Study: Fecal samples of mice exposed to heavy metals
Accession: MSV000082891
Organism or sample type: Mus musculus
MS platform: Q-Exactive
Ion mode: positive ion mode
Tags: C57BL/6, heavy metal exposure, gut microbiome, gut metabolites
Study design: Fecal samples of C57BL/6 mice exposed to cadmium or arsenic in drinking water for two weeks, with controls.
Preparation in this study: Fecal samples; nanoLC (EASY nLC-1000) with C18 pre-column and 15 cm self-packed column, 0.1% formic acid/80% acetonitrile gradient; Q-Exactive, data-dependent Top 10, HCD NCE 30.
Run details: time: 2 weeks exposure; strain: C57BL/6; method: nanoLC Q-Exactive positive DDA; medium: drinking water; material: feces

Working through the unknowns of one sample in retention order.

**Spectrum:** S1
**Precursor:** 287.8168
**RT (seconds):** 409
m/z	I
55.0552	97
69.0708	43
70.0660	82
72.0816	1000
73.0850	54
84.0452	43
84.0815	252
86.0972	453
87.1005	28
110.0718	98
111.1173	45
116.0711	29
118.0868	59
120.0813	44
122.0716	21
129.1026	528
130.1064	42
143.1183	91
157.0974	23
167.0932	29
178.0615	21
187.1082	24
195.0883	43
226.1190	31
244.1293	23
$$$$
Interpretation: Fragments with one fitting formula: 86.0972 C5H12N+, 84.0815 C5H10N+, 72.0816 C4H10N+, 70.0660 C4H8N+, 55.0552 C4H7+. Often a marker: 86.0972 (leucine or isoleucine immonium), 84.0815 (lysine or pipecolate immonium); isomers are possible. No formula scored well. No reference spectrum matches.

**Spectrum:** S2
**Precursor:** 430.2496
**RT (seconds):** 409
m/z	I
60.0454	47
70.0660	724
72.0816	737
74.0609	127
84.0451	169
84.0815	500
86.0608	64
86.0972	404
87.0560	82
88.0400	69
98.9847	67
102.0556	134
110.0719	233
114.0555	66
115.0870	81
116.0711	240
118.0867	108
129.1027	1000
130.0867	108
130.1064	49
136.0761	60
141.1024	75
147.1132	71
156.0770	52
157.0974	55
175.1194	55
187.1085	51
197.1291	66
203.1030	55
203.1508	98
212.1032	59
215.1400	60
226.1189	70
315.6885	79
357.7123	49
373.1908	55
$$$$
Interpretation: Fragments with one fitting formula: 156.0770 C6H10N3O2+, 147.1132 C6H15N2O2+, 118.0867 C5H12NO2+, 116.0711 C5H10NO2+, 115.0870 C5H11N2O+, 114.0555 C5H8NO2+, 110.0719 C5H8N3+, 102.0556 C4H8NO2+, 88.0400 C3H6NO2+, 87.0560 C3H7N2O+, 86.0972 C5H12N+, 86.0608 C4H8NO+, 84.0815 C5H10N+, 84.0451 C4H6NO+, 74.0609 C3H8NO+, 72.0816 C4H10N+, 70.0660 C4H8N+. Often a marker: 110.0719 (histidine immonium), 86.0972 (leucine or isoleucine immonium), 84.0815 (lysine or pipecolate immonium); isomers are possible. Candidate ion formulas, none certain: C27H32N3O2+ (score 0.48, explains 90%). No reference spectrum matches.

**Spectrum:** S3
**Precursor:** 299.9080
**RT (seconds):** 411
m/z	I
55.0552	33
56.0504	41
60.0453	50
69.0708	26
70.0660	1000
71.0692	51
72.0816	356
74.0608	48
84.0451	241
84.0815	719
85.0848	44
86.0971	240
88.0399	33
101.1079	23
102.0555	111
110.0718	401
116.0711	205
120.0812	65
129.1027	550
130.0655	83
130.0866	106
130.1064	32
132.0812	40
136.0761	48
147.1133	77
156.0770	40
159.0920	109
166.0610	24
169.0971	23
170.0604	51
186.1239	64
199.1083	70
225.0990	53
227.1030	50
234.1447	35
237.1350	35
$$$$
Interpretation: Fragments with one fitting formula: 86.0971 C5H12N+, 84.0815 C5H10N+, 84.0451 C4H6NO+, 72.0816 C4H10N+, 70.0660 C4H8N+. Often a marker: 86.0971 (leucine or isoleucine immonium), 84.0815 (lysine or pipecolate immonium), 84.0451 (glutamate or glutamine fragment); isomers are possible. No formula scored well. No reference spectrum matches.

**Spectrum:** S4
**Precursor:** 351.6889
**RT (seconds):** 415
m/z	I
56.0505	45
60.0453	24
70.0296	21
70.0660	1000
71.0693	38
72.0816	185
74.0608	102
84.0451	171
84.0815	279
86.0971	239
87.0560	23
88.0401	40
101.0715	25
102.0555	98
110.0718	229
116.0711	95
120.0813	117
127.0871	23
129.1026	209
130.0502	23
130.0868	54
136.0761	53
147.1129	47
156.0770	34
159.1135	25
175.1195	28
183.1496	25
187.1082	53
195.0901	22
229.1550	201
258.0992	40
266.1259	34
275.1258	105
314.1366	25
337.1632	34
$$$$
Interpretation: Fragments with one fitting formula: 130.0868 C6H12NO2+, 120.0813 C8H10N+, 116.0711 C5H10NO2+, 110.0718 C5H8N3+, 102.0555 C4H8NO2+, 86.0971 C5H12N+, 84.0815 C5H10N+, 84.0451 C4H6NO+, 74.0608 C3H8NO+, 72.0816 C4H10N+, 70.0660 C4H8N+. Often a marker: 110.0718 (histidine immonium), 86.0971 (leucine or isoleucine immonium), 84.0815 (lysine or pipecolate immonium); isomers are possible. No formula scored well. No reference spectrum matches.

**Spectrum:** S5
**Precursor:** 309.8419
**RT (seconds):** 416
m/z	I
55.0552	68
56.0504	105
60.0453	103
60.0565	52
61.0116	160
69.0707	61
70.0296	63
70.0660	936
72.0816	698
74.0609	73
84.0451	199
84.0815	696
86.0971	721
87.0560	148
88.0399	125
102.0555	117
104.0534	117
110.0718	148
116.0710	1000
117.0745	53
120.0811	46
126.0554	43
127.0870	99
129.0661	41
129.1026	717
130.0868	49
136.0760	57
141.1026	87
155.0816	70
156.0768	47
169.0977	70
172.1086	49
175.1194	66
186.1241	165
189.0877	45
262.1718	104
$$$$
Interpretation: Fragments with one fitting formula: 102.0555 C4H8NO2+, 88.0399 C3H6NO2+, 87.0560 C3H7N2O+, 86.0971 C5H12N+, 84.0815 C5H10N+, 84.0451 C4H6NO+, 74.0609 C3H8NO+, 72.0816 C4H10N+, 70.0660 C4H8N+, 70.0296 C3H4NO+, 69.0707 C5H9+, 60.0453 C2H6NO+, 56.0504 C3H6N+, 55.0552 C4H7+. Often a marker: 86.0971 (leucine or isoleucine immonium), 84.0815 (lysine or pipecolate immonium), 84.0451 (glutamate or glutamine fragment); isomers are possible. No formula scored well. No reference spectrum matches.

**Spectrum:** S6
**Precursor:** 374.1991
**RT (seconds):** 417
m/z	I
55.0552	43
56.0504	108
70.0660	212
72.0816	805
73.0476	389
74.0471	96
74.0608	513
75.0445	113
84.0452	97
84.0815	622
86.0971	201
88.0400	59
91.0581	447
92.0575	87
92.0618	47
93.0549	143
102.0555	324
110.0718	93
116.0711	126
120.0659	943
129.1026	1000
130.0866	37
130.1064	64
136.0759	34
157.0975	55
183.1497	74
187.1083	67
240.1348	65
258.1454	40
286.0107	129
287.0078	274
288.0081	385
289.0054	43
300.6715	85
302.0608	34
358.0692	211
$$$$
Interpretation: Fragments with one fitting formula: 120.0659 C4H10NO3+, 116.0711 C5H10NO2+, 110.0718 C5H8N3+, 102.0555 C4H8NO2+, 93.0549 C3H9O3+, 88.0400 C3H6NO2+, 86.0971 C5H12N+, 84.0815 C5H10N+, 84.0452 C4H6NO+, 75.0445 C3H7O2+, 74.0608 C3H8NO+, 72.0816 C4H10N+, 70.0660 C4H8N+, 56.0504 C3H6N+. Often a marker: 86.0971 (leucine or isoleucine immonium), 84.0815 (lysine or pipecolate immonium), 70.0660 (proline immonium); isomers are possible. No formula scored well. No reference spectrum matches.

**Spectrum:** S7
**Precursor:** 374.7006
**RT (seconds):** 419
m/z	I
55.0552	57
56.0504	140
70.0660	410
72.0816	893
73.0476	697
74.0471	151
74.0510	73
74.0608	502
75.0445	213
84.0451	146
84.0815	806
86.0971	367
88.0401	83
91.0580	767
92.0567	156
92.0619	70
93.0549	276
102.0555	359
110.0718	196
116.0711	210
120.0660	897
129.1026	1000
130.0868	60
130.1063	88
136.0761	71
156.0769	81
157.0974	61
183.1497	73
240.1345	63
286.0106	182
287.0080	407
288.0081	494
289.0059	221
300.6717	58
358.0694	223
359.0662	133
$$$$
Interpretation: Fragments with one fitting formula: 156.0769 C6H10N3O2+, 130.0868 C6H12NO2+, 120.0660 C4H10NO3+, 116.0711 C5H10NO2+, 110.0718 C5H8N3+, 102.0555 C4H8NO2+, 93.0549 C3H9O3+, 88.0401 C3H6NO2+, 86.0971 C5H12N+, 84.0815 C5H10N+, 84.0451 C4H6NO+, 75.0445 C3H7O2+, 74.0608 C3H8NO+, 72.0816 C4H10N+, 70.0660 C4H8N+, 56.0504 C3H6N+, 55.0552 C4H7+. Often a marker: 110.0718 (histidine immonium), 86.0971 (leucine or isoleucine immonium), 84.0815 (lysine or pipecolate immonium); isomers are possible. No formula scored well. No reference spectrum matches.

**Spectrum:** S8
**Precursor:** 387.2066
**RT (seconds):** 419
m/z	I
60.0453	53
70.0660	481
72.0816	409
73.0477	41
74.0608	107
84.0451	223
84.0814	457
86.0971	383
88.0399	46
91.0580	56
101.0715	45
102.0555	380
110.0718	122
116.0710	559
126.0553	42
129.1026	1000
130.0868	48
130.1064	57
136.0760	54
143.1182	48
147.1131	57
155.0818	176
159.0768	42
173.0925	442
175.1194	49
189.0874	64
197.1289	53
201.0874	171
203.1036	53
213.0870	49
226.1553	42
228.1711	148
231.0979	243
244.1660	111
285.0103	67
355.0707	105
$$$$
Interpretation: Fragments with one fitting formula: 173.0925 C7H13N2O3+, 147.1131 C6H15N2O2+, 116.0710 C5H10NO2+, 110.0718 C5H8N3+, 102.0555 C4H8NO2+, 86.0971 C5H12N+, 84.0814 C5H10N+, 84.0451 C4H6NO+, 74.0608 C3H8NO+, 72.0816 C4H10N+, 70.0660 C4H8N+, 60.0453 C2H6NO+. Often a marker: 86.0971 (leucine or isoleucine immonium), 84.0814 (lysine or pipecolate immonium), 84.0451 (glutamate or glutamine fragment); isomers are possible. Candidate ion formulas, none certain: C17H31N4O4S+ (score 0.22, explains 87%). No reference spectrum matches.

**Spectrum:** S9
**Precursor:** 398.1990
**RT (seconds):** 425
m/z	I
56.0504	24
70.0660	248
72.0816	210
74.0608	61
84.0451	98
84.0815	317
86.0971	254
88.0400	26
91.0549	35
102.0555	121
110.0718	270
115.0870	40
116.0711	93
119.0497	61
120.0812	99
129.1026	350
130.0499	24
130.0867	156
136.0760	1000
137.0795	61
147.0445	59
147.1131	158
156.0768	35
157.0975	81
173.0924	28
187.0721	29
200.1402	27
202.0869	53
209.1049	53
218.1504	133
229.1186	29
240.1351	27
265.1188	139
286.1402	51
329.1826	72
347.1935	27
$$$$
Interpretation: Fragments with one fitting formula: 147.1131 C6H15N2O2+, 120.0812 C8H10N+, 116.0711 C5H10NO2+, 110.0718 C5H8N3+, 102.0555 C4H8NO2+, 86.0971 C5H12N+, 84.0815 C5H10N+, 84.0451 C4H6NO+, 74.0608 C3H8NO+, 72.0816 C4H10N+, 70.0660 C4H8N+. Often a marker: 110.0718 (histidine immonium), 86.0971 (leucine or isoleucine immonium), 84.0815 (lysine or pipecolate immonium); isomers are possible. No formula scored well. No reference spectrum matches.

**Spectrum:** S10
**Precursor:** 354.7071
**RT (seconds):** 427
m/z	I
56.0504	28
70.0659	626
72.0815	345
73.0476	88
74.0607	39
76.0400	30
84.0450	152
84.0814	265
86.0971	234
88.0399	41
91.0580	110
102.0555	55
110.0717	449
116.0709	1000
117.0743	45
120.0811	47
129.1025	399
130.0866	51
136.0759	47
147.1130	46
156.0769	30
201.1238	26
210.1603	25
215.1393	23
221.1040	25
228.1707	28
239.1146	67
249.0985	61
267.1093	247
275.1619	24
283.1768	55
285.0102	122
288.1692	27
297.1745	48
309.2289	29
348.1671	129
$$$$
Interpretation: Fragments with one fitting formula: 116.0709 C5H10NO2+, 110.0717 C5H8N3+, 102.0555 C4H8NO2+, 86.0971 C5H12N+, 84.0814 C5H10N+, 84.0450 C4H6NO+, 72.0815 C4H10N+, 70.0659 C4H8N+. Often a marker: 110.0717 (histidine immonium), 86.0971 (leucine or isoleucine immonium), 84.0814 (lysine or pipecolate immonium); isomers are possible. No formula scored well. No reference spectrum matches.

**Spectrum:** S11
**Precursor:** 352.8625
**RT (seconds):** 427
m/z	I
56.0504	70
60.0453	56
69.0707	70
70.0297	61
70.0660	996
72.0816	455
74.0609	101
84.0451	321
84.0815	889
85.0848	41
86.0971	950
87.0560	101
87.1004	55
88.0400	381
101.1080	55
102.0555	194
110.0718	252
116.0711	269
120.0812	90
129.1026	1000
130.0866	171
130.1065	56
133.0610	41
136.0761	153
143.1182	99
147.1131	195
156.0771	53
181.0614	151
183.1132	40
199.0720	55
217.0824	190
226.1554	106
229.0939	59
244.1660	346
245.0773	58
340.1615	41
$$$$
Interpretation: Fragments with one fitting formula: 147.1131 C6H15N2O2+, 120.0812 C8H10N+, 116.0711 C5H10NO2+, 110.0718 C5H8N3+, 102.0555 C4H8NO2+, 101.1080 C5H13N2+, 88.0400 C3H6NO2+, 87.0560 C3H7N2O+, 86.0971 C5H12N+, 84.0815 C5H10N+, 84.0451 C4H6NO+, 74.0609 C3H8NO+, 72.0816 C4H10N+, 70.0660 C4H8N+, 70.0297 C3H4NO+, 69.0707 C5H9+, 60.0453 C2H6NO+, 56.0504 C3H6N+. Often a marker: 110.0718 (histidine immonium), 86.0971 (leucine or isoleucine immonium), 84.0815 (lysine or pipecolate immonium); isomers are possible. No formula scored well. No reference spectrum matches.

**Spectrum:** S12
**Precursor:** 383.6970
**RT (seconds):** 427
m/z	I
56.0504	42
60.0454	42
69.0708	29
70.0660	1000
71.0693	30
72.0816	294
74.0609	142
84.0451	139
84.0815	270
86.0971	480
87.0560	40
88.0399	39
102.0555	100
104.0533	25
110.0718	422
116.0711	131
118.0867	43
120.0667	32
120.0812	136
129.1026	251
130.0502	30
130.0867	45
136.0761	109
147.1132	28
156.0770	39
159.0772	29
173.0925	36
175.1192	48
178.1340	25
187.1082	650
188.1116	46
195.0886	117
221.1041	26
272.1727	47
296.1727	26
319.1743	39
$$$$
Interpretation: Fragments with one fitting formula: 120.0812 C8H10N+, 116.0711 C5H10NO2+, 110.0718 C5H8N3+, 102.0555 C4H8NO2+, 86.0971 C5H12N+, 84.0815 C5H10N+, 84.0451 C4H6NO+, 74.0609 C3H8NO+, 72.0816 C4H10N+, 70.0660 C4H8N+. Often a marker: 110.0718 (histidine immonium), 86.0971 (leucine or isoleucine immonium), 84.0815 (lysine or pipecolate immonium); isomers are possible. No formula scored well. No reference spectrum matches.

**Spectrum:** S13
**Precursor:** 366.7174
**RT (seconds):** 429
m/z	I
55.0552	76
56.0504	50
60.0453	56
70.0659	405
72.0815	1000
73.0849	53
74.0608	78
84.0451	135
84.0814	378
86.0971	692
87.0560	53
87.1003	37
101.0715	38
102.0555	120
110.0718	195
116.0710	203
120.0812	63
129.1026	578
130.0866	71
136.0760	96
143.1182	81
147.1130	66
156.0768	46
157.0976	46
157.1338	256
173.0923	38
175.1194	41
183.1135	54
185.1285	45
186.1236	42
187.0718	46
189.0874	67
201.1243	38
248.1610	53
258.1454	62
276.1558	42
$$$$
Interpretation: Fragments with one fitting formula: 147.1130 C6H15N2O2+, 120.0812 C8H10N+, 116.0710 C5H10NO2+, 110.0718 C5H8N3+, 102.0555 C4H8NO2+, 87.0560 C3H7N2O+, 86.0971 C5H12N+, 84.0814 C5H10N+, 84.0451 C4H6NO+, 74.0608 C3H8NO+, 72.0815 C4H10N+, 70.0659 C4H8N+, 60.0453 C2H6NO+, 55.0552 C4H7+. Often a marker: 110.0718 (histidine immonium), 86.0971 (leucine or isoleucine immonium), 84.0814 (lysine or pipecolate immonium); isomers are possible. No formula scored well. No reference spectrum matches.

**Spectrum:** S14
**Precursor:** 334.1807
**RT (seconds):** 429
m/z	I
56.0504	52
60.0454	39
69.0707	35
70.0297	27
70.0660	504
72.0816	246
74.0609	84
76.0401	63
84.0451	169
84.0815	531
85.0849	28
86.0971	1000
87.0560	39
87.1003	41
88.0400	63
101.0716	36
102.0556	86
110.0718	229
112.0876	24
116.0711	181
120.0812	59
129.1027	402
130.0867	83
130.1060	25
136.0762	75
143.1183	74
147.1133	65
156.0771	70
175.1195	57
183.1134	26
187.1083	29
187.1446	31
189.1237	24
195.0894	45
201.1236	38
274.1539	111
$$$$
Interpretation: Candidate ion formulas, none certain: C22H24NO2+ (score 0.71, explains 70%); C14H28N3O4S+ (score 0.08, explains 93%). The first would be C22H23NO2 as [M+H]+. Under C22H24NO2+: fragment formulas: 136.0762 C8H10NO+, 130.0867 C6H12NO2+, 120.0812 C8H10N+, 116.0711 C5H10NO2+, 102.0556 C4H8NO2+, 88.0400 C3H6NO2+, 86.0971 C5H12N+, 84.0815 C5H10N+, 84.0451 C4H6NO+, 76.0401 C2H6NO2+, 74.0609 C3H8NO+, 72.0816 C4H10N+, 70.0660 C4H8N+, 56.0504 C3H6N+. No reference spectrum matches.

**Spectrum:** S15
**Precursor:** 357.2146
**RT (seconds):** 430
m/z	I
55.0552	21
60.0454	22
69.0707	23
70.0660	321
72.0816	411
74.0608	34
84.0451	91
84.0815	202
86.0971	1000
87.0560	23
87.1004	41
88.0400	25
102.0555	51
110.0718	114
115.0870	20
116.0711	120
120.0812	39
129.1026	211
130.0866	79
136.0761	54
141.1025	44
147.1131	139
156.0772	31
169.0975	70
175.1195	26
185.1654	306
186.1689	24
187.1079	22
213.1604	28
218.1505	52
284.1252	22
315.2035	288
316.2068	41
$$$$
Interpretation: Fragments with one fitting formula: 147.1131 C6H15N2O2+, 116.0711 C5H10NO2+, 110.0718 C5H8N3+, 102.0555 C4H8NO2+, 86.0971 C5H12N+, 84.0815 C5H10N+, 84.0451 C4H6NO+, 72.0816 C4H10N+, 70.0660 C4H8N+. Often a marker: 86.0971 (leucine or isoleucine immonium), 84.0815 (lysine or pipecolate immonium), 70.0660 (proline immonium); isomers are possible. No formula scored well. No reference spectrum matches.

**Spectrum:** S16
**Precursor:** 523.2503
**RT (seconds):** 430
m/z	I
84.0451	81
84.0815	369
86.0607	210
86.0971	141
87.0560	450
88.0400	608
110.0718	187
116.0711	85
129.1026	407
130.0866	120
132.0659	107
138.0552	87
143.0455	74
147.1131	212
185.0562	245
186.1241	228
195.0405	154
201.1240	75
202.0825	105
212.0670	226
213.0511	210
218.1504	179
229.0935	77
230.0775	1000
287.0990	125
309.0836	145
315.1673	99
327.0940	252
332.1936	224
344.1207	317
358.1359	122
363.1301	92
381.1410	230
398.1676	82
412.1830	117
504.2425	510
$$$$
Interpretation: Fragments with one fitting formula: 147.1131 C6H15N2O2+, 143.0455 C5H7N2O3+, 132.0659 C5H10NO3+, 116.0711 C5H10NO2+, 110.0718 C5H8N3+, 88.0400 C3H6NO2+, 87.0560 C3H7N2O+, 86.0971 C5H12N+, 86.0607 C4H8NO+, 84.0815 C5H10N+, 84.0451 C4H6NO+. Often a marker: 110.0718 (histidine immonium), 84.0815 (lysine or pipecolate immonium); isomers are possible. No formula scored well. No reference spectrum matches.
